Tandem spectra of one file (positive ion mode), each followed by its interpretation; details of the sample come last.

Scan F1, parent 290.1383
[70.0654,26] [C4H8N+], [72.0811,5] [C4H10N+], [81.0336,7] [C5H5O+], [86.0966,3] [C5H12N+], [100.0757,8] [C5H10NO+ (C11H10O3 lost)], [116.0708,5] [C5H10NO2+ (C11H10O2 lost)], [118.0863,3] [C5H12NO2+ (C11H8O2 lost)], [120.0809,4] [C8H10N+ (C8H10O4 lost)], [137.0603,6] [C8H9O2+ (C8H11NO2 lost)], [166.0865,4] [C9H12NO2+ (C7H8O2 lost)], [215.0705,3] [C13H11O3+ (C3H9NO lost)], [230.0816,4] [C13H12NO3+ (C3H8O lost)], [244.1330,7] [C15H18NO2+ (CH2O2 lost)], [246.1129,3] [C14H16NO3+ (C2H4O lost)], [246.1336,3], [250.0197,4], [261.0760,4], [272.0916,9], [272.1280,13] [C16H18NO3+ (H2O lost)], [273.1231,3], [274.1072,5] [C15H16NO4+ (CH4 lost)], [290.1385,100] [C16H20NO4+ precursor]
Annotation: Tentative composition C16H20NO4+. Confidence 0.80. tR 1.4 min.

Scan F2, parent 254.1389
[55.0183,9] [C3H3O+ (C10H17NO3 lost)], [70.0654,7] [C4H8N+ (C9H12O4 lost)], [72.0811,92] [C4H10N+ (C9H10O4 lost)], [87.0441,7] [C4H7O2+ (C9H13NO2 lost)], [101.0599,6] [C5H9O2+ (C8H11NO2 lost)], [112.0758,7] [C6H10NO+ (C7H10O3 lost)], [123.0920,6], [125.0598,9] [C7H9O2+ (C6H11NO2 lost)], [136.0764,7] [C8H10NO+ (C5H10O3 lost)], [154.0502,8] [C7H8NO3+ (C6H12O lost)], [160.0757,8] [C10H10NO+ (C3H10O3 lost)], [164.0711,6] [C9H10NO2+ (C4H10O2 lost)], [166.0501,8] [C8H8NO3+ (C5H12O lost)], [170.0565,6], [171.0403,8], [194.0819,6] [C10H12NO3+ (C3H8O lost)], [208.0973,9] [C11H14NO3+ (C2H6O lost)], [219.0326,8], [236.0915,7], [237.0756,8], [238.1073,10] [C12H16NO4+ (CH4 lost)], [254.1387,100] [C13H20NO4+ precursor]
Annotation: Ion C13H20NO4+, likely [M+H]+ of C13H19NO4; structure open. Confidence 0.73. tR 1.4 min.

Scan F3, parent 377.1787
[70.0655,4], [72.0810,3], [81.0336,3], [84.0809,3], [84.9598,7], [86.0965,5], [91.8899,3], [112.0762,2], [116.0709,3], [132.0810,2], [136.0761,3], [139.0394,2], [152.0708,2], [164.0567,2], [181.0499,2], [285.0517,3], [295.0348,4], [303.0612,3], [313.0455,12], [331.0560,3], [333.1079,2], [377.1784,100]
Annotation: Fragments with one fitting formula: 164.0567 C6H6N5O+, 152.0708 C8H10NO2+, 139.0394 C7H7O3+, 136.0761 C8H10NO+, 132.0810 C9H10N+, 116.0709 C5H10NO2+, 112.0762 C6H10NO+, 86.0965 C5H12N+, 84.0809 C5H10N+, 81.0336 C5H5O+, 72.0810 C4H10N+, 70.0655 C4H8N+. Often a marker: 136.0761 (tyrosine immonium), 86.0965 (leucine or isoleucine immonium), 84.0809 (lysine or pipecolate immonium); isomers are possible. No formula scored well. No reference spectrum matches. tR 1.5 min.

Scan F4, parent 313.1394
[70.0655,16] [C4H8N+], [84.9598,30], [101.0600,18] [C5H9O2+], [136.0762,9] [C8H10NO+ (C6H11NO5 lost)], [162.0913,10] [C10H12NO+ (C4H9NO5 lost)], [172.0872,10], [192.1024,23] [C11H14NO2+ (C3H7NO4 lost)], [196.1086,17], [208.0972,41] [C11H14NO3+ (C3H7NO3 lost)], [217.0973,12] [C12H13N2O2+ (C2H8O4 lost)], [218.0814,23] [C12H12NO3+ (C2H9NO3 lost)], [235.1077,22] [C12H15N2O3+ (C2H6O3 lost)], [236.0919,100] [C12H14NO4+ (C2H7NO2 lost)], [237.0954,13], [250.1077,21] [C13H16NO4+ (CH5NO2 lost)], [253.1185,18] [C12H17N2O4+ (C2H4O2 lost)], [260.0918,62] [C14H14NO4+ (2 H2O + NH3 lost)], [261.0949,11], [271.1656,14], [278.1024,59] [C14H16NO5+ (H2O + NH3 lost)], [285.0507,17], [303.0615,10]
Annotation: Ion C14H21N2O6+, likely [M+H]+ of C14H20N2O6; structure open. Confidence 0.81. tR 1.5 min.

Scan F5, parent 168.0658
[83.0130,6] [C4H3O2+ (C4H7NO lost)], [84.9599,79], [95.0857,5], [102.9704,16], [109.0651,6] [C7H9O+ (CHNO2 lost)], [120.9811,8], [122.0603,5] [C7H8NO+ (CH2O2 lost)], [123.0807,11], [124.0760,10] [C7H10NO+ (CO2 lost)], [126.0553,8] [C6H8NO2+ (C2H2O lost)], [128.0195,4], [139.0759,5], [139.0870,11], [148.0422,5], [149.0712,4], [150.0552,100] [C8H8NO2+ (H2O lost)], [151.0585,11], [151.0755,13], [152.0345,70] [C7H6NO3+ (CH4 lost)], [168.0657,78] [C8H10NO3+ precursor]
Annotation: Ion C8H10NO3+, likely [M+H]+ of C8H9NO3; structure open. Confidence 0.88. tR 1.4 min.

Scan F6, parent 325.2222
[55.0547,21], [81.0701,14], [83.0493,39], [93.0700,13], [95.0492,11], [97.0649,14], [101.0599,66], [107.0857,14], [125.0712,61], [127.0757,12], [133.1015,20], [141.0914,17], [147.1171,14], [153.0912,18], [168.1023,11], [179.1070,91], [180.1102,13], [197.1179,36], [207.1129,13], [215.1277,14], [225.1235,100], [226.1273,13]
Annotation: Fragments with one fitting formula: 168.1023 C9H14NO2+, 125.0712 C6H9N2O+, 107.0857 C8H11+, 101.0599 C5H9O2+, 97.0649 C6H9O+, 95.0492 C6H7O+, 93.0700 C7H9+, 83.0493 C5H7O+, 81.0701 C6H9+, 55.0547 C4H7+. No formula scored well. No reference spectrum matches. tR 1.4 min.

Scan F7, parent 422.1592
[84.0809,7] [C5H10N+], [129.1025,9] [C6H13N2O+], [182.0564,34] [C7H8N3O3+], [192.0770,5] [C9H10N3O2+], [210.0876,100] [C9H12N3O3+], [211.0829,5] [C8H11N4O3+], [211.0910,9], [422.1591,56] [C19H25ClN5O4+ precursor]
Annotation: Ion C19H25ClN5O4+, likely [M+H]+ of C19H24ClN5O4; structure open. Confidence 0.84. tR 1.4 min.
Structure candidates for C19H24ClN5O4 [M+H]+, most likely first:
- O=c1n(CCCN2CCN(c3ccc(O)c(Cl)c3)CC2)nc2n1C=CC(O)C2O: 0.50
- none of these: 0.50

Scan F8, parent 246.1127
[71.0494,6] [C4H7O+ (C10H9NO2 lost)], [72.0812,4] [C4H10N+ (C10H6O3 lost)], [81.0337,37] [C5H5O+ (C9H11NO2 lost)], [86.0965,5], [99.0441,4] [C5H7O2+ (C9H9NO lost)], [100.0758,10] [C5H10NO+ (C9H6O2 lost)], [101.0598,6] [C5H9O2+ (C9H7NO lost)], [112.0758,7] [C6H10NO+ (C8H6O2 lost)], [113.0234,15] [C5H5O3+ (C9H11N lost)], [125.0238,4] [C6H5O3+ (C8H11N lost)], [126.0917,5] [C7H12NO+ (C7H4O2 lost)], [130.0865,4] [C6H12NO2+ (C8H4O lost)], [137.0600,4] [C8H9O2+ (C6H7NO lost)], [156.1021,6], [200.1288,24], [202.0869,4] [C12H12NO2+ (C2H4O lost)], [211.0604,6], [228.0656,33], [228.1230,6], [229.0692,7], [230.1389,3], [246.1126,100] [C14H16NO3+ precursor]
Annotation: Tentative composition C14H16NO3+. Confidence 0.86. tR 1.4 min.

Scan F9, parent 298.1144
[70.0655,10] [C4H8N+], [81.0337,10] [C5H5O+], [86.0965,20] [C5H12N+], [116.0709,37] [C5H10NO2+ (C6H6N4O3 lost)], [141.1026,8] [C7H13N2O+ (C4H3N3O4 lost)], [148.0397,12] [C8H6NO2+ (C3H10N4O3 lost)], [153.0422,8], [153.0662,9] [C7H9N2O2+ (C4H7N3O3 lost)], [154.0503,9] [C7H8NO3+ (C4H8N4O2 lost)], [157.1336,11], [164.0345,8] [C8H6NO3+ (C3H10N4O2 lost)], [166.0501,86] [C8H8NO3+ (C3H8N4O2 lost)], [178.0726,98] [C7H8N5O+ (C4H8O4 lost)], [182.1295,7] [C9H16N3O+ (C2N2O4 lost)], [206.0676,7] [C8H8N5O2+ (C3H8O3 lost)], [210.1239,14] [C10H16N3O2+ (CN2O3 lost)], [224.0780,100] [C8H10N5O3+ (C3H6O2 lost)], [225.0830,9], [253.0585,8], [253.1184,7], [254.0665,9], [280.0814,8]
Annotation: Tentative composition C11H16N5O5+. Confidence 0.59. tR 1.4 min.

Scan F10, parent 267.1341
[55.0547,7] [C4H7+], [70.0654,5] [C4H8N+ (C9H11NO4 lost)], [72.0811,6] [C4H10N+ (C9H9NO4 lost)], [83.0493,6] [C5H7O+ (C8H12N2O3 lost)], [88.0394,18] [C3H6NO2+ (C10H13NO2 lost)], [90.0550,11] [C3H8NO2+ (C10H11NO2 lost)], [96.0444,69] [C5H6NO+ (C8H13NO3 lost)], [101.0599,7] [C5H9O2+ (C8H10N2O2 lost)], [113.9639,32], [118.0865,6] [C5H12NO2+ (C8H7NO2 lost)], [131.9746,8], [151.0755,12] [C9H11O2+ (C4H8N2O2 lost)], [164.0341,5] [C8H6NO3+ (C5H13NO lost)], [176.1072,14] [C11H14NO+ (C2H5NO3 lost)], [192.1023,9] [C11H14NO2+ (C2H5NO2 lost)], [204.1024,16] [C12H14NO2+ (CH5NO2 lost)], [221.1285,7] [C12H17N2O2+ (CH2O2 lost)], [222.1128,12] [C12H16NO3+ (CH3NO lost)], [250.1071,12] [C13H16NO4+ (NH3 lost)], [250.1188,12], [251.1027,6] [C12H15N2O4+ (CH4 lost)], [267.1338,100] [C13H19N2O4+ precursor]
Annotation: Tentative composition C13H19N2O4+. Confidence 0.81. tR 1.3 min.

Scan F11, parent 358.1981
[70.0654,35] [C4H8N+], [72.0811,24] [C4H10N+], [81.0336,14] [C5H5O+], [84.0809,9] [C5H10N+], [86.0965,68] [C5H12N+], [101.0599,11] [C5H9O2+], [102.0551,9] [C4H8NO2+], [109.1014,8] [C8H13+], [116.0708,97] [C5H10NO2+], [127.1121,10] [C8H15O+], [129.0661,13] [C5H9N2O2+], [129.1024,10] [C6H13N2O+], [143.1070,11] [C8H15O2+], [143.1182,11] [C7H15N2O+], [154.0499,11] [C7H8NO3+], [178.0726,100], [197.1289,29] [C10H17N2O2+ (C6H11NO4 lost)], [199.1810,14] [C11H23N2O+ (C5H5NO5 lost)], [214.1075,8] [C10H16NO4+ (C6H12N2O2 lost)], [215.1390,38] [C10H19N2O3+ (C6H9NO3 lost)], [323.0664,17], [341.0768,22]
Annotation: Ion C16H28N3O6+, likely [M+H]+ of C16H27N3O6; structure open. Confidence 0.92. tR 1.5 min.
Structure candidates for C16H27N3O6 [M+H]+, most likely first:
- Glu-Ile-Pro, CCC(C)C(NC(=O)C(N)CCC(=O)O)C(=O)N1CCCC1C(=O)O: 0.23
- Glu-Leu-Pro, CC(C)CC(NC(=O)C(N)CCC(=O)O)C(=O)N1CCCC1C(=O)O: 0.11
- none of these: 0.66

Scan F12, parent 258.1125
[70.0654,3] [C4H8N+ (C11H8O3 lost)], [81.0337,3] [C5H5O+ (C10H11NO2 lost)], [84.0809,3] [C5H10N+ (C10H6O3 lost)], [86.0965,3], [100.0757,4] [C5H10NO+ (C10H6O2 lost)], [108.0445,3] [C6H6NO+ (C9H10O2 lost)], [112.1122,6], [114.1280,3], [122.0603,7] [C7H8NO+ (C8H8O2 lost)], [125.0600,3] [C7H9O2+ (C8H7NO lost)], [126.0552,4] [C6H8NO2+ (C9H8O lost)], [137.0600,7] [C8H9O2+ (C7H7NO lost)], [153.0547,6] [C8H9O3+ (C7H7N lost)], [194.0816,3] [C10H12NO3+ (C5H4 lost)], [195.0658,6], [196.0977,4], [213.0761,5], [223.0599,3], [232.0717,4], [240.1228,6], [241.0709,7], [258.1126,100] [C15H16NO3+ precursor]
Annotation: Tentative composition C15H16NO3+. Confidence 0.60. tR 1.5 min.

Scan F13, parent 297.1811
[55.0547,3] [C4H7+], [61.0110,5], [70.0654,2] [C4H8N+], [75.0266,2], [81.0336,2] [C5H5O+], [83.0491,3] [C5H7O+], [86.0965,2] [C5H12N+], [96.0444,2] [C5H6NO+], [97.0285,3] [C5H5O2+], [97.0761,9] [C5H9N2+], [101.0598,5] [C5H9O2+ (C10H16N2O2 lost)], [126.0552,2] [C6H8NO2+ (C9H17NO2 lost)], [136.0758,2] [C8H10NO+ (C7H15NO3 lost)], [137.0792,2], [145.0321,5], [163.0424,7], [178.0726,7], [197.1290,13] [C10H17N2O2+ (C5H8O2 lost)], [198.1322,2], [224.0778,9], [280.1178,2], [297.1808,100] [C15H25N2O4+ precursor]
Annotation: Tentative composition C15H25N2O4+. Confidence 0.59. tR 1.5 min.

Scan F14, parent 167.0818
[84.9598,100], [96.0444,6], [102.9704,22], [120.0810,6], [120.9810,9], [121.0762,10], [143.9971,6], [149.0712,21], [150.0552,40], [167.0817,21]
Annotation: Ion C8H11N2O2+, likely [M+H]+ of C8H10N2O2; structure open. Some main peaks are unassigned, so the spectrum may be mixed. tR 1.5 min.

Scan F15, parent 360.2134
[72.0811,4] [C4H10N+], [84.0809,5] [C5H10N+], [86.0965,100] [C5H12N+], [87.1000,6], [109.1014,15] [C8H13+], [127.1120,9] [C8H15O+], [129.1025,8] [C6H13N2O+], [199.1810,35] [C11H23N2O+ (C5H7NO5 lost)], [200.1846,6], [227.1756,15] [C12H23N2O2+ (C4H7NO4 lost)], [247.1291,7] [C10H19N2O5+ (C6H11NO lost)]
Annotation: Ion C16H30N3O6+, likely [M+H]+ of C16H29N3O6; structure open. Confidence 0.96. tR 1.4 min.
Structure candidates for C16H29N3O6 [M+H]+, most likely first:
- Ile-Ile-Asp, CCC(C)C(N)C(=O)NC(C(=O)NC(CC(=O)O)C(=O)O)C(C)CC: 0.11
- Ile-Leu-Asp, CCC(C)C(N)C(=O)NC(CC(C)C)C(=O)NC(CC(=O)O)C(=O)O: 0.09
- Leu-Ile-Asp, CCC(C)C(NC(=O)C(N)CC(C)C)C(=O)NC(CC(=O)O)C(=O)O: 0.08
- Leu-Leu-Asp, CC(C)CC(N)C(=O)NC(CC(C)C)C(=O)NC(CC(=O)O)C(=O)O: 0.06
- none of these: 0.66

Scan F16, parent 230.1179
[70.0655,19] [C4H8N+ (C10H8O2 lost)], [72.0811,34] [C4H10N+ (C10H6O2 lost)], [86.0965,67], [87.0999,8], [93.0700,10] [C7H9+ (C7H7NO2 lost)], [100.0758,47] [C5H10NO+ (C9H6O lost)], [110.0602,48] [C6H8NO+ (C8H8O lost)], [116.0708,62] [C5H10NO2+ (C9H6 lost)], [117.0740,7], [121.0650,94] [C8H9O+ (C6H7NO lost)], [122.0682,10], [166.0866,15] [C9H12NO2+ (C5H4 lost)], [167.0706,13], [168.1021,21], [184.0972,15], [185.0810,10], [196.0973,18], [211.1080,8], [212.0924,11], [212.1284,30], [214.1078,12], [230.1177,100] [C14H16NO2+ precursor]
Annotation: Ion C14H16NO2+, likely [M+H]+ of C14H15NO2; structure open. Confidence 0.75. tR 1.4 min.

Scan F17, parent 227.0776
[55.0548,7] [C4H7+ (C4H4N4O4 lost)], [58.0292,31] [C2H4NO+ (C6H7N3O3 lost)], [70.0654,5] [C4H8N+ (C4H3N3O4 lost)], [85.0398,17] [C3H5N2O+ (C5H6N2O3 lost)], [86.0965,19], [100.1122,13], [101.0598,12] [C5H9O2+ (C3H2N4O2 lost)], [113.0347,14] [C4H5N2O2+ (C4H6N2O2 lost)], [116.0708,23] [C5H10NO2+ (C3HN3O2 lost)], [126.0552,22] [C6H8NO2+ (C2H3N3O2 lost)], [136.0761,6], [142.0614,53] [C5H8N3O2+ (C3H3NO2 lost)], [152.0458,11] [C6H6N3O2+ (C2H5NO2 lost)], [152.0568,29], [170.0562,100] [C6H8N3O3+ (C2H3NO lost)], [171.0403,9] [C6H7N2O4+ (C2H4N2 lost)], [171.0595,7], [181.1450,21], [182.0816,7], [209.0813,8], [210.0763,6], [210.1127,8]
Annotation: Ion C8H11N4O4+, likely [M+H]+ of C8H10N4O4; structure open. Confidence 0.75. tR 1.4 min.

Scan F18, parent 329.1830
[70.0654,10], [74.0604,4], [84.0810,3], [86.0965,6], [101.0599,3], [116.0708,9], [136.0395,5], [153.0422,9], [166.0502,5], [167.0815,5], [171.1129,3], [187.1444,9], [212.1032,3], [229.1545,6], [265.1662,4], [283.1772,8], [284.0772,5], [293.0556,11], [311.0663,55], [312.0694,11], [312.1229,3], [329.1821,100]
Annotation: Mass differences fit CH2O2 to 283.1772. Fragments with one fitting formula: 171.1129 C8H15N2O2+, 167.0815 C8H11N2O2+, 116.0708 C5H10NO2+, 101.0599 C5H9O2+, 86.0965 C5H12N+, 84.0810 C5H10N+, 74.0604 C3H8NO+, 70.0654 C4H8N+. Often a marker: 70.0654 (proline immonium); isomers are possible. No formula scored well. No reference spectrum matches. tR 1.5 min.

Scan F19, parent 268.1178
[55.0548,14] [C4H7+], [69.0702,14] [C5H9+ (C8H9NO5 lost)], [70.0654,12] [C4H8N+ (C9H10O5 lost)], [88.0394,12] [C3H6NO2+ (C10H12O3 lost)], [96.0444,100] [C5H6NO+ (C8H12O4 lost)], [97.0478,15], [101.0599,26] [C5H9O2+ (C8H9NO3 lost)], [151.0755,9] [C9H11O2+ (C4H7NO3 lost)], [153.0424,10] [C7H7NO3+•], [154.0500,12] [C7H8NO3+ (C6H10O2 lost)], [160.0754,13] [C10H10NO+ (C3H8O4 lost)], [168.0658,15] [C8H10NO3+ (C5H8O2 lost)], [172.0398,10] [C10H6NO2+ (C3H12O3 lost)], [190.0503,29] [C10H8NO3+ (C3H10O2 lost)], [222.1127,11] [C12H16NO3+ (CH2O2 lost)], [232.0607,18], [234.0397,35], [249.1230,11], [250.0712,33], [250.1072,16] [C13H16NO4+ (H2O lost)], [252.0502,13], [268.1180,96] [C13H18NO5+ precursor]
Annotation: Tentative composition C13H18NO5+. Confidence 0.67. tR 1.5 min.

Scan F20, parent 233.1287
[102.0551,100] [C4H8NO2+ (C9H9N lost)], [103.0584,5], [144.0811,5] [C10H10N+ (C3H7NO2 lost)], [146.0603,29] [C9H8NO+ (C4H9NO lost)], [188.0710,71] [C11H10NO2+ (C2H7N lost)], [189.0743,9], [233.1283,12] [C13H17N2O2+ precursor]
Annotation: Likely 2-(dimethylamino)-3-(1H-indol-3-yl)propanoic acid, CN(C)C(Cc1c[nH]c2ccccc12)C(=O)O (C13H16N2O2, [M+H]+). Confidence 0.71. tR 1.5 min.
Structure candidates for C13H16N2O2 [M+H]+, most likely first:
- 2-(dimethylamino)-3-(1H-indol-3-yl)propanoic acid, CN(C)C(Cc1c[nH]c2ccccc12)C(=O)O: 0.71
- none of these: 0.29

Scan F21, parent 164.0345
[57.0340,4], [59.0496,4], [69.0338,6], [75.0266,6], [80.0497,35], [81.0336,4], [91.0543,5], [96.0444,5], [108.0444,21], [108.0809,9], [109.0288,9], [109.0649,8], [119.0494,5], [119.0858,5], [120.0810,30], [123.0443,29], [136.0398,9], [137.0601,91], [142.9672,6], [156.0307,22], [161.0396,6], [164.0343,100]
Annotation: Ion formula C8H6NO3+; adduct and structure open. Another ion of the same compound would help confirm this. tR 1.4 min.

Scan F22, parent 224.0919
[55.0548,12] [C4H7+ (C7H7NO4 lost)], [101.0599,17] [C5H9O2+ (C6H5NO2 lost)], [110.0603,6] [C6H8NO+ (C5H6O3 lost)], [124.0760,24] [C7H10NO+ (C4H4O3 lost)], [126.0552,26] [C6H8NO2+ (C5H6O2 lost)], [136.0761,12] [C8H10NO+ (C3H4O3 lost)], [151.0867,11], [152.0569,41], [153.0422,100] [C7H7NO3+•], [154.0447,7], [162.0914,6] [C10H12NO+ (CH2O3 lost)], [165.0551,8] [C9H9O3+ (C2H5NO lost)], [178.0865,7] [C10H12NO2+ (CH2O2 lost)], [179.0704,6] [C10H11O3+ (CH3NO lost)], [180.0661,8] [C9H10NO3+ (C2H4O lost)], [180.1019,6] [C10H14NO2+ (CO2 lost)], [188.0710,19] [C11H10NO2+ (2 H2O lost)], [197.0924,10], [206.0815,75] [C11H12NO3+ (H2O lost)], [207.0850,9], [207.1132,13], [224.0918,70] [C11H14NO4+ precursor]
Annotation: Ion formula C11H14NO4+; adduct and structure open. A better scan would help confirm this. Confidence 0.98. tR 1.4 min.

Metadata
Species: Homo sapiens
Instrument: Q Exactive
Preparation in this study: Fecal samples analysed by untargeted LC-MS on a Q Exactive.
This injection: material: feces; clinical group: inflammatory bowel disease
Project: IBD Stool Samples Metabolomics
